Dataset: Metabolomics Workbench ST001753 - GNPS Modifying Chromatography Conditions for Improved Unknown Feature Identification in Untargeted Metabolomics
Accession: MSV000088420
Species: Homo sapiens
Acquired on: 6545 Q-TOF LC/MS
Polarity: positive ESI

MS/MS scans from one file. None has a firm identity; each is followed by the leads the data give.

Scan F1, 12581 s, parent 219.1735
45.0528 11
55.0540 12 C4H7+
57.0698 48 C4H9+
71.0681 4
93.0687 2
101.0954 6 C6H13O+
121.0647 8 C8H9O+ loss of C7H14
131.0811 7
133.0999 1
137.0969 7 C9H13O+ loss of C6H10
149.1338 9
161.0939 16
161.1262 4
162.0387 12
177.1268 9 C12H17O+ loss of C3H6
188.1162 3
191.1199 2
203.1395 16
219.1724 100 C15H23O+ (precursor)
Annotation: Ion C15H23O+, likely [M+H]+ of C15H22O; structure open.

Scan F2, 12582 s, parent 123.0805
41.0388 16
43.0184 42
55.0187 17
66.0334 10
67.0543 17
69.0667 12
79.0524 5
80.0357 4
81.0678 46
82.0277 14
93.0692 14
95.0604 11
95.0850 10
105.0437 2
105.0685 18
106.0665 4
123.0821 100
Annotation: Neutral losses: CO to 95.0850, CH2O to 93.0692, C5H8 to 55.0187. Low-mass fragments fit 95.0850 C7H11+, 95.0604 C5H7N2+, 93.0692 C7H9+, 67.0543 C5H7+, 66.0334 C4H4N+, 55.0187 C3H3O+, 43.0184 C2H3O+, 41.0388 C3H5+. Formula: undetermined. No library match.

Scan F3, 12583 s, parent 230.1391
42.0338 7 C2H4N+
80.0503 1
82.0653 9 C5H8N+
107.0604 10 C6H7N2+
109.0466 2
110.1012 3
124.0861 32 C6H10N3+
124.1283 1
148.0866 13 C8H10N3+ loss of C4H6N2
149.0788 12
150.0836 4
172.0843 4
184.0744 2
184.2065 4
189.1149 5
212.2412 3
230.1384 100 C12H16N5+ (precursor)
Annotation: Ion formula C12H16N5+; adduct and structure open. Class: Diazines. A better scan would help confirm this.

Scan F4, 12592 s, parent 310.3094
43.0544 22 C3H7+
55.0548 68 C4H7+
57.0699 100 C4H9+
59.0494 26 C3H7O+
69.0702 87 C5H9+
71.0477 16
71.0839 17
81.0683 62
83.0844 99 C6H11+
85.1025 40
95.0866 60
97.1004 52 C7H13+
100.0784 24
100.1129 16 C6H14N+
101.0594 14
107.0873 23
109.0999 13 C8H13+
111.0791 19 C7H11O+
111.1163 69 C8H15+
114.0909 21 C6H12NO+
121.1013 42 C9H13+
123.0774 21
126.0991 16
128.1043 20
129.0665 28
133.1003 16 C10H13+
135.1163 29 C10H15+
143.1061 28
149.1337 13
165.0910 13
223.2006 24
254.1549 14
275.1686 20
275.2735 27 C20H35+ loss of H2O + NH3
293.2507 22
293.2811 30
Annotation: Ion C20H40NO+, likely [M+H]+ of C20H39NO; structure open. Class: Fatty Acyls.

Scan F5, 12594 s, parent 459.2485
45.0457 100
57.0705 21 C4H9+
59.0594 13 C2H7N2+
64.9776 13
71.0482 6 C4H7O+
89.0587 17
101.1122 8
119.0850 38 C9H11+
120.0861 5
127.0686 15
133.0839 7
135.0816 14
136.0757 10 C8H10NO+
139.0704 5
171.0926 7
214.1438 9
251.1202 9
271.1504 2
311.1381 6
311.9482 5
357.1469 6
364.9174 5
389.1902 4
415.2055 24
426.0512 7
441.1137 9
Annotation: Tentative composition C26H31N6O2+. The call may need more than this one scan.

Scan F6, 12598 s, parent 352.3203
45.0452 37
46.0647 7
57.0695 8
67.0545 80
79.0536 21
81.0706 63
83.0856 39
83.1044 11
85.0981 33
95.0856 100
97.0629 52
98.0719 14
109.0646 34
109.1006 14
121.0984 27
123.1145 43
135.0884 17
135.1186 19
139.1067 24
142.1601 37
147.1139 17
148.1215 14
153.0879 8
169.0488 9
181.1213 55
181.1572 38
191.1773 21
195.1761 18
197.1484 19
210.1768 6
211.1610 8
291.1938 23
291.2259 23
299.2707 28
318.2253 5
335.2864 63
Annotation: Tentatively the lipid FA 22:3 (C22H38O2, [M+NH4]+).

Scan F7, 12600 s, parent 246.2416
41.0383 15 C3H5+
41.0599 1
43.0544 22 C3H7+
70.0655 16 C4H8N+
70.1040 1
71.0482 21 C4H7O+
74.0571 5
88.0729 7
102.0888 9
114.0908 9 C6H12NO+
114.1189 1
124.0862 6
125.0911 2
127.1414 4
228.2314 10 C14H30NO+ loss of H2O
229.2315 9
246.2407 100 C14H32NO2+ (precursor)
Annotation: Ion formula C14H32NO2+; adduct and structure open.
Structure candidates, most likely first: Myristic acid, CCCCCCCCCCCCCC(=O)O as [M+NH4]+: 0.30; 2-[decyl(2-hydroxyethyl)amino]ethanol, CCCCCCCCCCN(CCO)CCO as [M+H]+: 0.05; something else: 0.65

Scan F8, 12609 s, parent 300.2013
42.0351 3
43.0542 9 C3H7+
45.0341 100 C2H5O+
59.0484 7 C3H7O+
67.0547 2
87.0404 4
89.0593 72 C4H9O2+ (*CCOCCO)
90.0604 9
107.0706 12 C4H11O3+ (*OCCOCCO)
109.0974 9
116.0804 3
133.0841 53
144.1102 3
159.0810 11 C11H11O+
177.1117 4
183.1151 4
210.1841 17
220.1644 6
238.1792 7
255.2017 3
282.2758 2
283.1684 2
Annotation: [M+NH4]+ of C12H26O7, probably Hexaethylene glycol, OCCOCCOCCOCCOCCOCCO.
Structure candidates for C12H26O7 [M+NH4]+, most likely first: Hexaethylene glycol, OCCOCCOCCOCCOCCOCCO: 0.87; something else: 0.13

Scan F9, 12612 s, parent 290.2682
42.0338 8 C2H4N+
43.0552 11 C3H7+
56.0499 11 C3H6N+
57.0703 9 C4H9+
71.0848 8 C5H11+
74.0603 13 C3H8NO+
85.1003 2
86.0602 8 C4H8NO+
88.0761 10 C4H10NO+
107.0882 6
111.0458 2
115.0541 2
122.0809 9 C4H12NO3+
139.1113 2 C9H15O+
172.9552 7
206.1335 2
210.2172 3
219.1724 12
236.2372 3 C16H30N+ loss of 3 H2O
242.2469 57 C15H32NO+ loss of CH4O2
242.2979 2
242.8351 1
243.2512 13
246.2411 9 C14H32NO2+ loss of C2H4O
272.2609 8
290.2673 100 C16H36NO3+ (precursor)
Annotation: Ion C16H36NO3+, likely [M+H]+ of C16H35NO3; structure open.

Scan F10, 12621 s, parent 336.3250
45.0336 100 C2H5O+
55.0539 20 C4H7+
57.0688 10 C4H9+
67.0529 35
69.0698 60 C5H9+
81.0697 70 C6H9+
82.0722 45
83.0847 97 C6H11+
85.1010 10 C6H13+
93.0706 13 C7H9+
95.0855 88 C7H11+
96.0884 28
97.1015 42 C7H13+
100.0625 29
101.0599 22
105.0686 12 C8H9+
109.1019 26 C8H13+
111.0832 44
125.1261 8
128.1082 18
133.1005 86 C10H13+
147.0911 41
149.1268 23
151.0945 41
151.1136 29
154.0861 27
154.1215 23 C9H16NO+
159.1152 19
175.1476 9 C13H19+
196.1706 10
204.1819 37
219.1327 33
224.1979 29
237.2180 11
245.2241 20
301.2844 29
Annotation: Tentatively the lipid FA 22:2 amide (C22H41NO, [M+H]+).

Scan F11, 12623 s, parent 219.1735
41.0383 17 C3H5+
57.0698 100 C4H9+
70.0643 3
111.0794 39 C7H11O+
119.0819 5
123.0848 2
135.1174 9 C10H15+ loss of C5H8O
147.0784 14
148.0726 4
149.0974 24
149.1325 28 C11H17+ loss of C4H6O
160.0841 6
188.1189 16
203.1366 3
219.1735 43 C15H23O+ (precursor)
Annotation: [M+H]+ of C15H22O; best candidate, uncertain: 3,5-Di-tert-butylbenzaldehyde, CC(C)(C)c1cc(C=O)cc(C(C)(C)C)c1.
Structure candidates for C15H22O [M+H]+, most likely first: 3,5-Di-tert-butylbenzaldehyde, CC(C)(C)c1cc(C=O)cc(C(C)(C)C)c1: 0.69; 1-(4-tert-butylphenyl)-2,2-dimethylpropan-1-one, CC(C)(C)C(=O)c1ccc(C(C)(C)C)cc1: 0.05; C=C1C=C(C(C)(C)C)C(=O)C(C(C)(C)C)=C1: 0.04; something else: 0.22

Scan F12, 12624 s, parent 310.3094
43.0545 38 C3H7+
55.0551 42 C4H7+
57.0323 23 C3H5O+
57.0696 96 C4H9+
60.0424 23
67.0557 16
69.0693 100 C5H9+
71.0835 18
83.0861 53 C6H11+
86.0950 16
93.0696 15 C7H9+
95.0863 24 C7H11+
97.1007 51 C7H13+
99.0769 27
107.0837 14
109.0695 16
109.1005 55 C8H13+
111.0800 60 C7H11O+
111.1149 57
114.0892 13
125.0941 14
128.1064 20 C7H14NO+
133.0841 23
135.1167 18 C10H15+
137.0820 22
149.1317 18 C11H17+
151.1442 32
162.1337 17
173.0945 33
177.1623 24
191.1731 25
194.0791 32
217.1006 24
237.1100 20
264.2070 25
282.2742 18
Annotation: Tentatively the lipid FA 20:1 amide (C20H39NO, [M+H]+).

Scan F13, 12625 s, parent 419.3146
43.0543 12 C3H7+
45.0458 44
57.0701 11 C4H9+
59.0619 21
71.0857 100 C5H11+
72.0903 5
85.1017 20 C6H13+
86.1030 8
93.0678 3
108.0424 2
149.0226 91 C8H5O3+
197.0728 2
329.1843 8
336.1725 7
Annotation: [M+H]+ of C26H42O4; a weak lead is Diisononyl phthalate, CC(C)CCCCCCOC(=O)c1ccccc1C(=O)OCCCCCCC(C)C or something close to it. Class: Benzene and substituted derivatives.
Structure candidates for C26H42O4 [M+H]+, most likely first: Diisononyl phthalate, CC(C)CCCCCCOC(=O)c1ccccc1C(=O)OCCCCCCC(C)C: 0.67; Bis(3,5,5-trimethylhexyl) phthalate, CC(CCOC(=O)c1ccccc1C(=O)OCCC(C)CC(C)(C)C)CC(C)(C)C: 0.08; something else: 0.25

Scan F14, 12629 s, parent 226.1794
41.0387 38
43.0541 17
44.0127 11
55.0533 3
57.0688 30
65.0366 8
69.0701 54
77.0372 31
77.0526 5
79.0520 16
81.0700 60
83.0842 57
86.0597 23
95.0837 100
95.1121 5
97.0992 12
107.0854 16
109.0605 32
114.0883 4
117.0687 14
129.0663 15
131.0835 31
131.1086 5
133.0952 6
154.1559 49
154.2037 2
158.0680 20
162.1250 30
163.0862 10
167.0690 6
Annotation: Tentative composition C13H24NO2+.

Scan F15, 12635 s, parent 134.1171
45.0342 4 C2H5O+ loss of C4H11NO
57.9362 7
58.0656 9 C3H8N+ loss of C3H8O2
64.9261 32
78.0437 5
86.0962 100 C5H12N+ loss of CH4O2
105.9544 4
106.0711 12
118.0627 11
123.0543 3
Annotation: Tentative composition C6H16NO2+. The call may need more than this one scan.

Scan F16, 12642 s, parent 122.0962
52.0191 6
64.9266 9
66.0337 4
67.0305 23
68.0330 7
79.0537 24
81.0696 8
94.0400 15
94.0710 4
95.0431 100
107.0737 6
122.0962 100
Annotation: Ion formula C8H12N+; adduct and structure open.
